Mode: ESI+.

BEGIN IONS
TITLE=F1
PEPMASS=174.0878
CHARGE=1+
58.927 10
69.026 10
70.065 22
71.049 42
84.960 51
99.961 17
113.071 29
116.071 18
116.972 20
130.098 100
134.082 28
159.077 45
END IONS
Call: Best ion formula, uncertain: C6H12N3O3+. RT 28 s.
Annotated peaks: 70.065: C4H8N+ loss of C2H4N2O3; 71.049: C4H7O+ loss of C2H5N3O2; 113.071: C5H9N2O+ loss of CH3NO2; 116.071: C5H10NO2+ loss of CH2N2O; 130.098: C5H12N3O+ loss of CO2; 134.082: C5H12NO3+ loss of CN2
Structure candidates for C6H11N3O3 [M+H]+, most likely first: 2-oxoarginine, N=C(N)NCCCC(=O)C(=O)O 33%; not listed 67%

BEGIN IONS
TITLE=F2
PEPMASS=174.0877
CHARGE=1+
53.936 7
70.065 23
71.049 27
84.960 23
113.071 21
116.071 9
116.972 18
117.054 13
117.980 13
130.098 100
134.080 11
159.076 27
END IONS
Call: Best ion formula, uncertain: C6H12N3O3+. RT 37 s.
Annotated peaks: 70.065: C4H8N+ loss of C2H4N2O3; 71.049: C4H7O+ loss of C2H5N3O2; 113.071: C5H9N2O+ loss of CH3NO2; 116.071: C5H10NO2+ loss of CH2N2O; 117.054: C5H9O3+ loss of CH3N3; 130.098: C5H12N3O+ loss of CO2
Structure candidates for C6H11N3O3 [M+H]+, most likely first: 2-oxoarginine, N=C(N)NCCCC(=O)C(=O)O 33%; not listed 67%

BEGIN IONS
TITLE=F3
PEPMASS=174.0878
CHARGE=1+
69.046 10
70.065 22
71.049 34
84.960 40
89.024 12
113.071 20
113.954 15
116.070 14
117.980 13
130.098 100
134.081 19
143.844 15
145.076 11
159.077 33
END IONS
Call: Best ion formula, uncertain: C6H12N3O3+. RT 40 s.
Annotated peaks: 69.046: C3H5N2+ loss of C3H7NO3; 70.065: C4H8N+ loss of C2H4N2O3; 71.049: C4H7O+ loss of C2H5N3O2; 89.024: C3H5O3+ loss of C3H7N3; 113.071: C5H9N2O+ loss of CH3NO2; 116.070: C5H10NO2+ loss of CH2N2O; 130.098: C5H12N3O+ loss of CO2; 134.081: C5H12NO3+ loss of CN2
Structure candidates for C6H11N3O3 [M+H]+, most likely first: 2-oxoarginine, N=C(N)NCCCC(=O)C(=O)O 33%; not listed 67%

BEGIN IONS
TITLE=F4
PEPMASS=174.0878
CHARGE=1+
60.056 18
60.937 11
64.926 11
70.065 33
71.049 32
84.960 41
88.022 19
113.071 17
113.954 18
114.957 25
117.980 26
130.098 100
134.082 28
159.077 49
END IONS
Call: Best ion formula, uncertain: C6H12N3O3+. RT 44 s.
Annotated peaks: 70.065: C4H8N+ loss of C2H4N2O3; 71.049: C4H7O+ loss of C2H5N3O2; 113.071: C5H9N2O+ loss of CH3NO2; 130.098: C5H12N3O+ loss of CO2; 134.082: C5H12NO3+ loss of CN2
Structure candidates for C6H11N3O3 [M+H]+, most likely first: 2-oxoarginine, N=C(N)NCCCC(=O)C(=O)O 33%; not listed 67%

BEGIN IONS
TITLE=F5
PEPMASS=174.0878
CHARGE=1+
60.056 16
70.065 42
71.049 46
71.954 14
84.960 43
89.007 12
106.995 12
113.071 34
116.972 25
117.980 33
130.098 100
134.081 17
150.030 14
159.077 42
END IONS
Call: Best ion formula, uncertain: C6H12N3O3+. RT 47 s.
Annotated peaks: 70.065: C4H8N+ loss of C2H4N2O3; 71.049: C4H7O+ loss of C2H5N3O2; 113.071: C5H9N2O+ loss of CH3NO2; 130.098: C5H12N3O+ loss of CO2; 134.081: C5H12NO3+ loss of CN2
Structure candidates for C6H11N3O3 [M+H]+, most likely first: 2-oxoarginine, N=C(N)NCCCC(=O)C(=O)O 33%; not listed 67%

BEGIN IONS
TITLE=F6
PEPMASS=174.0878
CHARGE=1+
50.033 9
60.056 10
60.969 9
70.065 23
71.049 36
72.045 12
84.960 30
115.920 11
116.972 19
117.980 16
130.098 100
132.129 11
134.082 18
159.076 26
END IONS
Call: Best ion formula, uncertain: C6H12N3O3+. RT 60 s.
Annotated peaks: 70.065: C4H8N+ loss of C2H4N2O3; 71.049: C4H7O+ loss of C2H5N3O2; 72.045: C3H6NO+ loss of C3H6N2O2; 130.098: C5H12N3O+ loss of CO2; 134.082: C5H12NO3+ loss of CN2
Structure candidates for C6H11N3O3 [M+H]+, most likely first: 2-oxoarginine, N=C(N)NCCCC(=O)C(=O)O 33%; not listed 67%

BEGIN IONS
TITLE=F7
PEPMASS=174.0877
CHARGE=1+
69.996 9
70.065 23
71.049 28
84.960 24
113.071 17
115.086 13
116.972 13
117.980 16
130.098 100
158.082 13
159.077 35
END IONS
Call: Best ion formula, uncertain: C6H12N3O3+. RT 63 s.
Annotated peaks: 70.065: C4H8N+ loss of C2H4N2O3; 71.049: C4H7O+ loss of C2H5N3O2; 113.071: C5H9N2O+ loss of CH3NO2; 115.086: C5H11N2O+ loss of CHNO2; 130.098: C5H12N3O+ loss of CO2
Structure candidates for C6H11N3O3 [M+H]+, most likely first: 2-oxoarginine, N=C(N)NCCCC(=O)C(=O)O 33%; not listed 67%

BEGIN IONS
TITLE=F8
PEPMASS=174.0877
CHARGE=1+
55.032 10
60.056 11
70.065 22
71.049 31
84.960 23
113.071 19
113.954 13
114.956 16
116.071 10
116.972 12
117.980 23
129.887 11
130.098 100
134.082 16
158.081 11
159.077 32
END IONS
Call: Best ion formula, uncertain: C6H12N3O3+. RT 70 s.
Annotated peaks: 70.065: C4H8N+ loss of C2H4N2O3; 71.049: C4H7O+ loss of C2H5N3O2; 113.071: C5H9N2O+ loss of CH3NO2; 116.071: C5H10NO2+ loss of CH2N2O; 130.098: C5H12N3O+ loss of CO2; 134.082: C5H12NO3+ loss of CN2
Structure candidates for C6H11N3O3 [M+H]+, most likely first: 2-oxoarginine, N=C(N)NCCCC(=O)C(=O)O 33%; not listed 67%

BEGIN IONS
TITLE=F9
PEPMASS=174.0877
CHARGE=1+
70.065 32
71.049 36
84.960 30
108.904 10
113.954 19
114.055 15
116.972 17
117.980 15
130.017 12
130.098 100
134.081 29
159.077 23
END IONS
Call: Best ion formula, uncertain: C6H12N3O3+. RT 77 s.
Annotated peaks: 70.065: C4H8N+ loss of C2H4N2O3; 71.049: C4H7O+ loss of C2H5N3O2; 114.055: C5H8NO2+ loss of CH4N2O; 130.098: C5H12N3O+ loss of CO2; 134.081: C5H12NO3+ loss of CN2
Structure candidates for C6H11N3O3 [M+H]+, most likely first: 2-oxoarginine, N=C(N)NCCCC(=O)C(=O)O 33%; not listed 67%

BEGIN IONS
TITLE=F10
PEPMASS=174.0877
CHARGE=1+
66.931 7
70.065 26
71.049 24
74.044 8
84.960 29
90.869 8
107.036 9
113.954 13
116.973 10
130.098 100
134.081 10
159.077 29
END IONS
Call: Best ion formula, uncertain: C6H12N3O3+. RT 80 s.
Annotated peaks: 70.065: C4H8N+ loss of C2H4N2O3; 71.049: C4H7O+ loss of C2H5N3O2; 130.098: C5H12N3O+ loss of CO2; 134.081: C5H12NO3+ loss of CN2
Structure candidates for C6H11N3O3 [M+H]+, most likely first: 2-oxoarginine, N=C(N)NCCCC(=O)C(=O)O 33%; not listed 67%

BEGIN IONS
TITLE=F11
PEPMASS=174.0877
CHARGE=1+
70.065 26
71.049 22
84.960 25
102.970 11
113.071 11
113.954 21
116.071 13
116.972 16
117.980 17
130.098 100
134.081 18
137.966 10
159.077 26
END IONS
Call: Best ion formula, uncertain: C6H12N3O3+. RT 93 s.
Annotated peaks: 70.065: C4H8N+ loss of C2H4N2O3; 71.049: C4H7O+ loss of C2H5N3O2; 113.071: C5H9N2O+ loss of CH3NO2; 116.071: C5H10NO2+ loss of CH2N2O; 130.098: C5H12N3O+ loss of CO2; 134.081: C5H12NO3+ loss of CN2
Structure candidates for C6H11N3O3 [M+H]+, most likely first: 2-oxoarginine, N=C(N)NCCCC(=O)C(=O)O 33%; not listed 67%

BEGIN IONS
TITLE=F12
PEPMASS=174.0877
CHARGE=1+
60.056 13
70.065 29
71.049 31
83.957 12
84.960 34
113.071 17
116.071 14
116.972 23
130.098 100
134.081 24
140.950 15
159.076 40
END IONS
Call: Best ion formula, uncertain: C6H12N3O3+. RT 96 s.
Annotated peaks: 70.065: C4H8N+ loss of C2H4N2O3; 71.049: C4H7O+ loss of C2H5N3O2; 113.071: C5H9N2O+ loss of CH3NO2; 116.071: C5H10NO2+ loss of CH2N2O; 130.098: C5H12N3O+ loss of CO2; 134.081: C5H12NO3+ loss of CN2
Structure candidates for C6H11N3O3 [M+H]+, most likely first: 2-oxoarginine, N=C(N)NCCCC(=O)C(=O)O 33%; not listed 67%

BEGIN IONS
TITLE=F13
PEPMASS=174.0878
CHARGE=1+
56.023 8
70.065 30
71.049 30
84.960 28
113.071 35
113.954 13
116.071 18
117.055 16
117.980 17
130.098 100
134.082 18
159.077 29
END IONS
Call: Best ion formula, uncertain: C6H12N3O3+. RT 100 s.
Annotated peaks: 70.065: C4H8N+ loss of C2H4N2O3; 71.049: C4H7O+ loss of C2H5N3O2; 113.071: C5H9N2O+ loss of CH3NO2; 116.071: C5H10NO2+ loss of CH2N2O; 117.055: C5H9O3+ loss of CH3N3; 130.098: C5H12N3O+ loss of CO2; 134.082: C5H12NO3+ loss of CN2
Structure candidates for C6H11N3O3 [M+H]+, most likely first: 2-oxoarginine, N=C(N)NCCCC(=O)C(=O)O 33%; not listed 67%

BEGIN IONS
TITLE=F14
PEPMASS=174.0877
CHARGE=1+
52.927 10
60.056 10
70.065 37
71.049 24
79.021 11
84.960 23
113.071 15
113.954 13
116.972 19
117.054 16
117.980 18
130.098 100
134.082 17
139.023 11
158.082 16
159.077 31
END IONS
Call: Best ion formula, uncertain: C6H12N3O3+. RT 106 s.
Annotated peaks: 70.065: C4H8N+ loss of C2H4N2O3; 71.049: C4H7O+ loss of C2H5N3O2; 113.071: C5H9N2O+ loss of CH3NO2; 117.054: C5H9O3+ loss of CH3N3; 130.098: C5H12N3O+ loss of CO2; 134.082: C5H12NO3+ loss of CN2
Structure candidates for C6H11N3O3 [M+H]+, most likely first: 2-oxoarginine, N=C(N)NCCCC(=O)C(=O)O 33%; not listed 67%

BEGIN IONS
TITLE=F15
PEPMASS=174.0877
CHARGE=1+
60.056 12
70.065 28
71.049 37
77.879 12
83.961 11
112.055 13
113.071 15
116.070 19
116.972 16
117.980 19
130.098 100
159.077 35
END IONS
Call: Best ion formula, uncertain: C6H12N3O3+. RT 109 s.
Annotated peaks: 70.065: C4H8N+ loss of C2H4N2O3; 71.049: C4H7O+ loss of C2H5N3O2; 113.071: C5H9N2O+ loss of CH3NO2; 116.070: C5H10NO2+ loss of CH2N2O; 130.098: C5H12N3O+ loss of CO2
Structure candidates for C6H11N3O3 [M+H]+, most likely first: 2-oxoarginine, N=C(N)NCCCC(=O)C(=O)O 33%; not listed 67%

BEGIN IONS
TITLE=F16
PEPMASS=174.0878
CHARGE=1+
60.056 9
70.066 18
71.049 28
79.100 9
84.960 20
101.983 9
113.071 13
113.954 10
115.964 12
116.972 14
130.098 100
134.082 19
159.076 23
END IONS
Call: Best ion formula, uncertain: C6H12N3O3+. RT 113 s.
Annotated peaks: 70.066: C4H8N+ loss of C2H4N2O3; 71.049: C4H7O+ loss of C2H5N3O2; 113.071: C5H9N2O+ loss of CH3NO2; 130.098: C5H12N3O+ loss of CO2; 134.082: C5H12NO3+ loss of CN2
Structure candidates for C6H11N3O3 [M+H]+, most likely first: 2-oxoarginine, N=C(N)NCCCC(=O)C(=O)O 33%; not listed 67%

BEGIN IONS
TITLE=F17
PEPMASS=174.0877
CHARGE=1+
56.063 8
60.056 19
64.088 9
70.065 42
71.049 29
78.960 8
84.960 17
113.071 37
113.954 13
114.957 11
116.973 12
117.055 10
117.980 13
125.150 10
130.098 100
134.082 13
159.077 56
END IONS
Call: Best ion formula, uncertain: C6H12N3O3+. RT 119 s.
Annotated peaks: 70.065: C4H8N+ loss of C2H4N2O3; 71.049: C4H7O+ loss of C2H5N3O2; 113.071: C5H9N2O+ loss of CH3NO2; 117.055: C5H9O3+ loss of CH3N3; 130.098: C5H12N3O+ loss of CO2; 134.082: C5H12NO3+ loss of CN2
Structure candidates for C6H11N3O3 [M+H]+, most likely first: 2-oxoarginine, N=C(N)NCCCC(=O)C(=O)O 33%; not listed 67%

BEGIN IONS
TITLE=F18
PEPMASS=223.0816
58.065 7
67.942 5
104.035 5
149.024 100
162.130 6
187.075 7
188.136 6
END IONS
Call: Fragments with one fitting formula: 104.035 C3H6NO3+, 58.065 C3H8N+. RT 122 s.

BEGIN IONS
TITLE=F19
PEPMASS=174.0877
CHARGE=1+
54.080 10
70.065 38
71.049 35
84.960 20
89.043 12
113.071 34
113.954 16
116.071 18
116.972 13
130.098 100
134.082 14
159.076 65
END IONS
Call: Best ion formula, uncertain: C6H12N3O3+. RT 123 s.
Annotated peaks: 70.065: C4H8N+ loss of C2H4N2O3; 71.049: C4H7O+ loss of C2H5N3O2; 113.071: C5H9N2O+ loss of CH3NO2; 116.071: C5H10NO2+ loss of CH2N2O; 130.098: C5H12N3O+ loss of CO2; 134.082: C5H12NO3+ loss of CN2
Structure candidates for C6H11N3O3 [M+H]+, most likely first: 2-oxoarginine, N=C(N)NCCCC(=O)C(=O)O 33%; not listed 67%

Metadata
MS platform: Q Exactive
Preparation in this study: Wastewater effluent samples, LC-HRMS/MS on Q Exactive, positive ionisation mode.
Material: wastewater effluent
Method: positive mode LC-MS/MS Q Exactive
Project: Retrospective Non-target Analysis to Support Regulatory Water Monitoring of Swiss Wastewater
Tags: wastewater, wastewater effluent
